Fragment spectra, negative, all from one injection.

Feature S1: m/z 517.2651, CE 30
59.0140  100 = C2H3O2-
97.0664  31 = C6H9O-
125.8797  32
159.0844  62
Annotation: Ion formula probably C25H41O11-. This ion alone may not settle the call. Confidence 0.62. The spectrum may be mixed. tR 6.6 min.

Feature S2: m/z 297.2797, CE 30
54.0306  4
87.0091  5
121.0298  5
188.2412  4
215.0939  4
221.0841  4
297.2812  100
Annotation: Ion formula probably C19H37O2-. The spectrum may be mixed. tR 6.6 min.

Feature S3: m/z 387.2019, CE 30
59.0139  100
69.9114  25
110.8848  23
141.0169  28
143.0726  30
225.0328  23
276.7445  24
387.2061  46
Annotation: Ion formula C19H31O8-; adduct and structure open. A better scan would help confirm this. The spectrum may be mixed. tR 6.6 min.

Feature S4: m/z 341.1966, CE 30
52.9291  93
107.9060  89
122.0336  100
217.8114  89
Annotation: Ion formula C18H29O6-; adduct and structure open. A better scan would help confirm this. Some main peaks are unassigned, so the spectrum may be mixed. The spectrum may be mixed. tR 6.6 min.

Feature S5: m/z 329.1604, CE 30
59.0138  100 = C2H3O2-
87.0087  57 = C3H3O3-
271.1949  25
287.6848  22
311.2244  32
329.1616  63 = C16H25O7- precursor
Annotation: Ion formula probably C16H25O7-. Confidence 0.90. tR 6.7 min.

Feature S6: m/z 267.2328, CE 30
156.1664  6
183.2122  6 = C13H27-
267.2323  100 = C17H31O2- precursor
Annotation: Ion formula C17H31O2-; adduct and structure open. A better scan would help confirm this. Confidence 0.93. tR 6.7 min.

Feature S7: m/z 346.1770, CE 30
59.0137  19 = C2H3O2-
83.0584  4
300.1752  4
346.1774  100 = C18H24N3O4- precursor
Annotation: C18H24N3O4-; most likely C18H25N3O4 as [M-H]-. No structure assigned. Confidence 0.79. tR 6.7 min.

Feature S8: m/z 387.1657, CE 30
59.0138  100 = C2H3O2-
87.0087  31 = C3H3O3-
89.0239  20 = C3H5O3-
97.0665  18 = C6H9O-
141.0171  24
273.8040  20
291.7538  20
Annotation: Ion formula probably C18H27O9-. Confidence 0.57. The spectrum may be mixed. tR 6.7 min.

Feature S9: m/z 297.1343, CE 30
59.0140  92 = C2H3O2-
90.9059  67
121.0297  100 = C7H5O2-
130.0728  75
215.0926  74 = C10H15O5-
Annotation: Ion formula probably C15H21O6-. Confidence 0.72. The spectrum may be mixed. tR 6.7 min.

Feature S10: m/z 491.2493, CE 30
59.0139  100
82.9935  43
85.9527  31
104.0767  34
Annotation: Ion formula probably C23H39O11-. This ion alone may not settle the call. Some main peaks are unassigned, so the spectrum may be mixed. The spectrum may be mixed. tR 6.7 min.

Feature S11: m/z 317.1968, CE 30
59.0138  100 = C2H3O2-
60.0050  14
87.0091  39 = C3H3O3-
99.0453  39 = C5H7O2-
127.0774  15 = C7H11O2-
143.0711  18 = C7H11O3-
145.1093  14
146.9657  15
235.9734  33
317.1996  36 = C16H29O6- precursor
Annotation: Ion formula probably C16H29O6-. Confidence 0.61. The spectrum may be mixed. tR 6.7 min.

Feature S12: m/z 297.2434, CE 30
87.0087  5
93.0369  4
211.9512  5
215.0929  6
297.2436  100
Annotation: Ion formula C18H33O3-; adduct and structure open. A better scan would help confirm this. The spectrum may be mixed. tR 6.7 min.

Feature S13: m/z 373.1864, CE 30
57.0344  28 = C3H5O-
59.0138  100 = C2H3O2-
140.0838  17
143.8129  17
158.0759  21
Annotation: Ion formula probably C18H29O8-. Confidence 0.88. tR 6.7 min.

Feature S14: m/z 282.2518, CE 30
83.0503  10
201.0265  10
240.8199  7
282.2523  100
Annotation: Ion formula C18H33O2-; adduct and structure open. What was isolated is the M+1 isotope of that ion. tR 6.7 min.

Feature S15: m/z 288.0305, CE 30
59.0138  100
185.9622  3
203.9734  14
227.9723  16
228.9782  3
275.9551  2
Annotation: Candidate ion formulas, none certain: C11H12Cl2N3O2- 0.20. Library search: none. The spectrum may be mixed. tR 6.7 min.

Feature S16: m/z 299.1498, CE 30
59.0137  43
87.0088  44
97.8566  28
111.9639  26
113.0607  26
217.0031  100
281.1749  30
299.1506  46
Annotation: Ion formula C15H23O6-; adduct and structure open. A better scan would help confirm this. The spectrum may be mixed. tR 6.7 min.

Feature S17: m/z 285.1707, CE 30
51.0620  31
59.0138  100 = C2H3O2-
87.0088  60 = C3H3O3-
122.9386  29
244.1829  40
285.1712  66 = C15H25O5- precursor
Annotation: Ion formula probably C15H25O5-. Confidence 0.85. The spectrum may be mixed. tR 6.7 min.

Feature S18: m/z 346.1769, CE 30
59.0138  100 = C2H3O2-
73.0289  13 = C3H5O2-
104.9928  15
113.0607  27 = C6H9O2-
113.9277  13
287.1144  23
Annotation: Ion formula probably C18H24N3O4-. Confidence 0.78. tR 6.7 min.

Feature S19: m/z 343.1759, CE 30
59.0138  100 = C2H3O2-
67.9524  24
Annotation: Ion formula C17H27O7-; adduct and structure open. A better scan would help confirm this. Confidence 0.97. The spectrum may be mixed. tR 6.7 min.

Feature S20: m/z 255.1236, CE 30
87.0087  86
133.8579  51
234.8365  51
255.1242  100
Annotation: Ion formula probably C13H19O5-. The spectrum may be mixed. tR 6.7 min.

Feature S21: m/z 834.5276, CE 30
100.0724  16
146.0457  16 = C5H8NO4-
251.2007  90 = C16H27O2-
301.2170  100 = C20H29O2-
725.9281  18
Annotation: Ion formula probably C46H77NO10P-. Likely class: Glycerophospholipids. Confidence 0.81. tR 6.7 min.

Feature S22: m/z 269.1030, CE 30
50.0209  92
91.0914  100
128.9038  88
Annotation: Ion formula C13H17O6-; adduct and structure open. A better scan would help confirm this. The spectrum may be mixed. tR 6.7 min.

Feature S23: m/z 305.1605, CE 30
59.0138  100 = C2H3O2-
97.0666  24 = C6H9O-
112.0633  13
113.0614  23 = C6H9O2-
131.0174  15
141.0165  85
289.7246  15
Annotation: Ion formula C14H25O7-; adduct and structure open. A better scan would help confirm this. Confidence 0.91. tR 6.7 min.

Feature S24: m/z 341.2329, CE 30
59.0138  54 = C2H3O2-
336.8780  29
341.2319  100 = C19H33O5- precursor
Annotation: Ion formula C19H33O5-; adduct and structure open. A better scan would help confirm this. Confidence 0.90. The spectrum may be mixed. tR 6.7 min.

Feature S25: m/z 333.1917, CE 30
57.0348  31 = C3H5O-
59.0139  100 = C2H3O2-
87.0087  52 = C3H3O3-
113.0608  36 = C6H9O2-
212.8145  29
226.0641  28
333.1920  35 = C16H29O7- precursor
Annotation: Ion formula C16H29O7-; adduct and structure open. A better scan would help confirm this. Confidence 0.95. The spectrum may be mixed. tR 6.7 min.

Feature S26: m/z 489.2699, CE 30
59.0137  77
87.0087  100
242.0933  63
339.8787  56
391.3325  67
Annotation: Ion formula probably C24H41O10-. The spectrum may be mixed. tR 6.7 min.

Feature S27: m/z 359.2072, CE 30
59.0138  100 = C2H3O2-
87.0088  16 = C3H3O3-
99.8538  14
113.0620  18
233.0384  14
Annotation: Ion formula probably C18H31O7-. Confidence 0.90. The spectrum may be mixed. tR 6.7 min.

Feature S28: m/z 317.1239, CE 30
57.0348  24 = C3H5O-
59.0139  100 = C2H3O2-
87.0086  26 = C3H3O3-
99.0452  50 = C5H7O2-
100.9022  13
113.0609  21 = C6H9O2-
137.9198  14
143.0728  13
172.0152  13
Annotation: Ion formula probably C14H21O8-. Confidence 0.57. The spectrum may be mixed. tR 6.7 min.

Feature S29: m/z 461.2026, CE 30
59.0137  100 = C2H3O2-
113.0605  27 = C6H9O2-
215.1717  23
252.0850  21
263.8397  20
373.0903  22
Annotation: Ion formula C21H33O11-; adduct and structure open. A better scan would help confirm this. Confidence 0.95. The spectrum may be mixed. tR 6.7 min.

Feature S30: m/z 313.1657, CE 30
59.0137  100 = C2H3O2-
70.0303  19
75.0086  23 = C2H3O3-
87.0086  26 = C3H3O3-
91.0221  36
153.8699  19
313.1665  28 = C16H25O6- precursor
Annotation: Ion formula probably C16H25O6-. A better scan would help confirm this. Confidence 0.87. The spectrum may be mixed. tR 6.7 min.

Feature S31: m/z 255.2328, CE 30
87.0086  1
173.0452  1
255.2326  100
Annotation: Ion formula C16H31O2-; adduct and structure open. A better scan would help confirm this. tR 6.7 min.

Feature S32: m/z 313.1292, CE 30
59.0139  100 = C2H3O2-
90.9244  22
91.0222  46
Annotation: Ion formula probably C15H21O7-. A better scan would help confirm this. Confidence 0.71. The spectrum may be mixed. tR 6.7 min.

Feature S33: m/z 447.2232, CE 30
59.0139  100 = C2H3O2-
61.9885  34
113.9424  37
177.0957  38
283.2650  68
305.9449  37
Annotation: Ion formula probably C21H35O10-. A better scan would help confirm this. Confidence 0.88. tR 6.7 min.

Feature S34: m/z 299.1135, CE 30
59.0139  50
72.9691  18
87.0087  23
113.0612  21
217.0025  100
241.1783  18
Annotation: Ion formula probably C14H19O7-. A better scan would help confirm this. The spectrum may be mixed. tR 6.7 min.

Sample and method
Organism or sample type: Caenorhabditis elegans
MS platform: Thermo Orbitrap ID-X Tribrid
Medium: NGM plates with OP50, 51 mM NaCl
Material: whole worms (day 1 adults)
Genotype: osm-8(dr170) mutant
Method: negative mode lipidomics, C18
Time: day 1 adult
Sample metadata: sample source: C.Elegans tissue
Title: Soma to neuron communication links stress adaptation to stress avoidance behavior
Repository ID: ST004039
